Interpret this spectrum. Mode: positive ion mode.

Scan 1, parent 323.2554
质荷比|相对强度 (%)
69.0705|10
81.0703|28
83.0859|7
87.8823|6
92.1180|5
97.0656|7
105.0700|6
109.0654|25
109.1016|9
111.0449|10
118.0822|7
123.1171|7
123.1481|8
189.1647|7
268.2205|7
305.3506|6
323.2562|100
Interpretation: By mass alone: 123.1171 C9H15+, 109.1016 C8H13+, 109.0654 C7H9O+, 105.0700 C8H9+, 83.0859 C6H11+, 81.0703 C6H9+, 69.0705 C5H9+. Elutes at 10.3 min.

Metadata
Sample origin: Leptolyngbya boryana PCC 6306
Instrument: Q Exactive HF
Preparation in this study: Shaking flask cultures centrifuged; supernatant extracted by SPE, cell pellet extracted with 80% methanol; Q Exactive HF non-targeted LC-MS/MS.
Sample metadata: extract: solid phase extraction; setting: shaking flask culture; material: culture supernatant
Data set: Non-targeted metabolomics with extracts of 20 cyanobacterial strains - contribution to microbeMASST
